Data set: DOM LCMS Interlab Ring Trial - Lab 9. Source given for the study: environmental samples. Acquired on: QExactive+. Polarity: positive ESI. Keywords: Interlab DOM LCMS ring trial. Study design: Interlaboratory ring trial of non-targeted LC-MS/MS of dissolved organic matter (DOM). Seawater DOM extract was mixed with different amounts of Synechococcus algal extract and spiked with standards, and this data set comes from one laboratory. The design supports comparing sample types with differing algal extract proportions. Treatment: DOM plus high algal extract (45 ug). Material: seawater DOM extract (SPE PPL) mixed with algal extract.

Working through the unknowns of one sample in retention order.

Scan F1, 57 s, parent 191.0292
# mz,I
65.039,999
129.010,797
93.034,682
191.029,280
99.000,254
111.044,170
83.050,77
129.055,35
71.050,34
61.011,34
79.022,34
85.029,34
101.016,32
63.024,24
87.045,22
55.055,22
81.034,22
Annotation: No formula scored well. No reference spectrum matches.

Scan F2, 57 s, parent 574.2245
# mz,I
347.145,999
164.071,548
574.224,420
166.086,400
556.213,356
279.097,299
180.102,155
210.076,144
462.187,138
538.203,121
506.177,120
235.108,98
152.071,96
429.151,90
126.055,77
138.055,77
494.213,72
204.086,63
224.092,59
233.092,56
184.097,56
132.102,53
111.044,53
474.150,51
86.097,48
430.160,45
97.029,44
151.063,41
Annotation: Low-mass fragments fit 152.071 C8H10NO2+, 138.055 C7H8NO2+, 132.102 C6H14NO2+, 126.055 C6H8NO2+, 111.044 C6H7O2+. No formula scored well. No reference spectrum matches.

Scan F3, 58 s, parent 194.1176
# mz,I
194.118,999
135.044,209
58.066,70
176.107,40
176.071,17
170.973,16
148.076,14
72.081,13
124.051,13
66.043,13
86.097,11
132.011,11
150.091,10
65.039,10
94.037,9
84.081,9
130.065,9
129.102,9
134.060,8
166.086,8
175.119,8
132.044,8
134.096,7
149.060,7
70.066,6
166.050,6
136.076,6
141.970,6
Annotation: Ion C11H16NO2+, likely [M+H]+ of C11H15NO2; structure open. Estimated probability 0.87.
Peak assignments: 58.066 = C3H8N+ | 65.039 = C5H5+ | 72.081 = C4H10N+ | 84.081 = C5H10N+ | 86.097 = C5H12N+ | 130.065 = C9H8N+ (C2H8O2 lost) | 134.060 = C8H8NO+ (C3H8O lost) | 135.044 = C8H7O2+ (C3H9N lost) | 148.076 = C9H10NO+ (C2H6O lost) | 150.091 = C9H12NO+ (C2H4O lost) | 176.107 = C11H14NO+ (H2O lost) | 194.118 = C11H16NO2+ precursor

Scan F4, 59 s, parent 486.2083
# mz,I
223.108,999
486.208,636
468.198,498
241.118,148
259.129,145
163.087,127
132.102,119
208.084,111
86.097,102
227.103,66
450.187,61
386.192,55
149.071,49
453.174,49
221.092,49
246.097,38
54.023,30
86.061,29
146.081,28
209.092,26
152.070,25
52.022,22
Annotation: Tentative composition C21H32N3O10+. Estimated probability 0.59.
Peak assignments: 86.097 = C5H12N+ | 132.102 = C6H14NO2+ | 149.071 = C8H9N2O+ | 163.087 = C9H11N2O+ | 208.084 = C10H12N2O3+• | 221.092 = C11H13N2O3+ | 223.108 = C11H15N2O3+ | 227.103 = C10H15N2O4+ | 241.118 = C11H17N2O4+ | 259.129 = C11H19N2O5+ | 450.187 = C21H28N3O8+ (2 H2O lost) | 468.198 = C21H30N3O9+ (H2O lost) | 486.208 = C21H32N3O10+ precursor

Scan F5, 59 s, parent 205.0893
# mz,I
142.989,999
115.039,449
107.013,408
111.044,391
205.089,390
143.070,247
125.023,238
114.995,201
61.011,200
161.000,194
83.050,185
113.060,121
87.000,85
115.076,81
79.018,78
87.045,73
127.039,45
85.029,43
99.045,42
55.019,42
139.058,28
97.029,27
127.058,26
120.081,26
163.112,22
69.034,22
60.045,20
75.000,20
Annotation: Tentative composition C8H14NO5+. The selected precursor is its M+1 isotope peak. Estimated probability 0.65.

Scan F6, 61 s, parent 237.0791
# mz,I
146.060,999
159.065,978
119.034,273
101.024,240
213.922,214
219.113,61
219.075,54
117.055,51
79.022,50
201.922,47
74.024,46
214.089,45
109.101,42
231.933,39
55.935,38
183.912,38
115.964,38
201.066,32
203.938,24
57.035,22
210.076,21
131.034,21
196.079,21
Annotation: Low-mass fragments fit 146.060 C9H8NO+, 119.034 C4H7O4+, 117.055 C5H9O3+, 101.024 C4H5O3+. No formula scored well. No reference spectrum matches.

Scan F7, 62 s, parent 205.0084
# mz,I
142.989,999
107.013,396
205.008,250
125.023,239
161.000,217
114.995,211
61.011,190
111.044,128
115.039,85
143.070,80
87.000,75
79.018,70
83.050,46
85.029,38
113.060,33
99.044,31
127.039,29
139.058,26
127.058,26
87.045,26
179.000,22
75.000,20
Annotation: Likely calcium adduct ion: CaC5H11NO3S+. Estimated probability 0.60.

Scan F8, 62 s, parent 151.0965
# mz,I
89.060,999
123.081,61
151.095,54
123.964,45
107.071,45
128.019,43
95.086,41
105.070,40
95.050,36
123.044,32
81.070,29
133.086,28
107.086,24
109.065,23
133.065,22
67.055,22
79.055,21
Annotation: Likely Triethylene glycol, OCCOCCOCCO (C6H14O4, [M+H]+). Estimated probability 0.79.
Possible structures for C6H14O4 [M+H]+ (probability): 79% Triethylene glycol, OCCOCCOCCO | 21% none of these
Peak assignments: 89.060 = C4H9O2+ (*CCOCCO) | 107.071 = C4H11O3+ (C2H4O lost) | 151.095 = C6H15O4+ precursor

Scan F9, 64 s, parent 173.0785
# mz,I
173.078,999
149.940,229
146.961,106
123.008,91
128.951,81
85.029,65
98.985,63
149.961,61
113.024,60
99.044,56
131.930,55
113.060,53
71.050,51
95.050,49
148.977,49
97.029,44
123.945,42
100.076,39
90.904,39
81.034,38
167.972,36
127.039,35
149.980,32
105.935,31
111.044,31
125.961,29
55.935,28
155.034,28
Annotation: Reads as inorganic or metal-containing ion. A better scan would help confirm this. Estimated probability 0.78.

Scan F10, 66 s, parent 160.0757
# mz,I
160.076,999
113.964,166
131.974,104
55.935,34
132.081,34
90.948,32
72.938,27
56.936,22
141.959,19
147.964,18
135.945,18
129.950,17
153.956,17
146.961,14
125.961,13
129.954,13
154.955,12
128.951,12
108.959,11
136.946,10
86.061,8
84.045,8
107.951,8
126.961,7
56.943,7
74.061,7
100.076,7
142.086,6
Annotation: Tentative composition C10H10NO+. This spectrum alone may not be enough to confirm it.

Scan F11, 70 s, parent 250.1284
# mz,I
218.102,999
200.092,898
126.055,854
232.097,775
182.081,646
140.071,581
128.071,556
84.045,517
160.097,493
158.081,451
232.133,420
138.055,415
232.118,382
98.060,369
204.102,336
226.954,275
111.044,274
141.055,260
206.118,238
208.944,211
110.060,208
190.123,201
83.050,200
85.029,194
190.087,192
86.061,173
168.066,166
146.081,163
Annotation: Ion C10H20NO6+, likely [M+H]+ of C10H19NO6; structure open. Estimated probability 0.88.
Peak assignments: 83.050 = C5H7O+ | 84.045 = C4H6NO+ | 85.029 = C4H5O2+ | 86.061 = C4H8NO+ | 98.060 = C5H8NO+ | 110.060 = C6H8NO+ | 111.044 = C6H7O2+ | 126.055 = C6H8NO2+ | 128.071 = C6H10NO2+ | 138.055 = C7H8NO2+ | 140.071 = C7H10NO2+ | 141.055 = C7H9O3+ | 146.081 = C6H12NO3+ | 158.081 = C7H12NO3+ (C3H8O3 lost) | 160.097 = C7H14NO3+ (C3H6O3 lost) | 168.066 = C8H10NO3+ (C2H10O3 lost) | 182.081 = C9H12NO3+ (CH8O3 lost) | 200.092 = C9H14NO4+ (CH6O2 lost) | 218.102 = C9H16NO5+ (CH4O lost) | 232.118 = C10H18NO5+ (H2O lost)

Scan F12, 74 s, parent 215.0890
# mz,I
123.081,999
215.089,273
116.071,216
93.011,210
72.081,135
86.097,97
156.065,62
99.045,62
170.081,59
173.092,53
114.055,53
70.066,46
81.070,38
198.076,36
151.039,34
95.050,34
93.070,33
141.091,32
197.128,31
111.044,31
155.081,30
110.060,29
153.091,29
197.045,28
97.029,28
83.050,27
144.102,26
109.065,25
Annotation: Low-mass fragments fit 170.081 C8H12NO3+, 156.065 C7H10NO3+. No formula scored well. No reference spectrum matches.

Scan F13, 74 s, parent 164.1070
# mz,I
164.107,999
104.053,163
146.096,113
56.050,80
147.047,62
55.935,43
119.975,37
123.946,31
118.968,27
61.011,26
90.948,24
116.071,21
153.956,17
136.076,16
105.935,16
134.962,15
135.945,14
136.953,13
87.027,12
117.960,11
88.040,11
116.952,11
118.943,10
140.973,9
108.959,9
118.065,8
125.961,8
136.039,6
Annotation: Ion C10H14NO+, likely [M+H]+ of C10H13NO; structure open.

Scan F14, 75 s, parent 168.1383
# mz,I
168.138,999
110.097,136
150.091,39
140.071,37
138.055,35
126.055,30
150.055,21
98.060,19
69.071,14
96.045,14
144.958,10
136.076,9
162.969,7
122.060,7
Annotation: Tentative composition C10H18NO+. Estimated probability 0.73.
Peak assignments: 69.071 = C5H9+ (C5H9NO lost) | 96.045 = C5H6NO+ (C5H12 lost) | 98.060 = C5H8NO+ (C5H10 lost) | 110.097 = C7H12N+ (C3H6O lost) | 168.138 = C10H18NO+ precursor

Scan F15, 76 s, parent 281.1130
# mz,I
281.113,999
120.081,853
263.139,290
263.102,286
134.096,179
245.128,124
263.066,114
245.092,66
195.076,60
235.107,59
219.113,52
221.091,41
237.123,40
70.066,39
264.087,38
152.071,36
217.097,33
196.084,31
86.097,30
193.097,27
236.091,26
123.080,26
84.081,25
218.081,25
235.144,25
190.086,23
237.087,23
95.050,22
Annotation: Ion C13H17N2O5+, likely [M+H]+ of C13H16N2O5; structure open. Estimated probability 0.85.
Peak assignments: 70.066 = C4H8N+ | 120.081 = C8H10N+ | 134.096 = C9H12N+ | 152.071 = C8H10NO2+ | 195.076 = C9H11N2O3+ (C4H6O2 lost) | 219.113 = C12H15N2O2+ (CH2O3 lost) | 263.102 = C13H15N2O4+ (H2O lost) | 264.087 = C13H14NO5+ (NH3 lost) | 281.113 = C13H17N2O5+ precursor

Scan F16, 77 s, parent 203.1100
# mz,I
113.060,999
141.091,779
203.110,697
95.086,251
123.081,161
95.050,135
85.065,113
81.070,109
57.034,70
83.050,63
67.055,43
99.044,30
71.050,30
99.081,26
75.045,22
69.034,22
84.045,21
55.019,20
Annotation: Ion C10H19O2S+, likely [M]+ of C10H19O2S; structure open. Estimated probability 0.86.
Peak assignments: 57.034 = C3H5O+ | 67.055 = C5H7+ | 81.070 = C6H9+ | 83.050 = C5H7O+ | 85.065 = C5H9O+ | 95.050 = C6H7O+ | 95.086 = C7H11+ | 113.060 = C6H9O2+ (C4H10S lost) | 123.081 = C8H11O+ (C2H8OS lost) | 141.091 = C8H13O2+ (C2H6S lost) | 203.110 = C10H19O2S+ precursor

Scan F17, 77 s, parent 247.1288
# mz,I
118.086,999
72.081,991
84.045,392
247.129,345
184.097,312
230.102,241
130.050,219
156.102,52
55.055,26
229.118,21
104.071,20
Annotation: Likely gamma-glutamylvaline, CC(C)C(NC(=O)CCC(N)C(=O)O)C(=O)O (C10H18N2O5, [M+H]+). Estimated probability 0.71.
Possible structures for C10H18N2O5 [M+H]+ (probability): 71% gamma-glutamylvaline, CC(C)C(NC(=O)CCC(N)C(=O)O)C(=O)O | 4% 2-amino-5-[[(1S)-1-carboxybutyl]amino]-5-oxopentanoic acid, CCCC(NC(=O)CCC(N)C(=O)O)C(=O)O | 25% none of these
Peak assignments: 72.081 = C4H10N+ valine immonium | 84.045 = C4H6NO+ | 118.086 = C5H12NO2+ (*NC(C(=O)O)C(C)C) | 130.050 = C5H8NO3+ (*C(=O)CCC(N)C(=O)O) | 156.102 = C8H14NO2+ (C2H5NO3 lost) | 184.097 = C9H14NO3+ (CH5NO2 lost) | 230.102 = C10H16NO5+ (NH3 lost) | 247.129 = C10H19N2O5+ precursor

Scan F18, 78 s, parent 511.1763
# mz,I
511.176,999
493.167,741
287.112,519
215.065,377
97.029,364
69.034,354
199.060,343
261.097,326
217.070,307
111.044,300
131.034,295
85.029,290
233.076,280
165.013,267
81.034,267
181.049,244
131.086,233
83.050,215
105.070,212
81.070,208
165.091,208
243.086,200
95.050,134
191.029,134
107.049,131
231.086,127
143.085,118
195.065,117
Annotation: Precursor loses H2O to 493.167. Low-mass fragments fit 143.085 C11H11+, 131.086 C10H11+, 131.034 C5H7O4+, 111.044 C6H7O2+, 107.049 C7H7O+, 105.070 C8H9+, 97.029 C5H5O2+, 95.050 C6H7O+, 85.029 C4H5O2+, 83.050 C5H7O+, 81.070 C6H9+, 81.034 C5H5O+. No formula scored well. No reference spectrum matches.

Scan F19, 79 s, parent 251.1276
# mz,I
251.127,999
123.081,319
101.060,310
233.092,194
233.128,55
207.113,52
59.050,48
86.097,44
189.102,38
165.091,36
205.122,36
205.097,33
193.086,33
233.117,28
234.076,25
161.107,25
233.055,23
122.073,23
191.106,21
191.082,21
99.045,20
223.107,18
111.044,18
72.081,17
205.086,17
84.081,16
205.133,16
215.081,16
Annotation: Precursor loses CH2O2 to 205.122. Low-mass fragments fit 161.107 C10H13N2+, 123.081 C8H11O+, 111.044 C6H7O2+, 101.060 C5H9O2+, 99.045 C5H7O2+, 86.097 C5H12N+, 84.081 C5H10N+. No formula scored well. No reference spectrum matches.
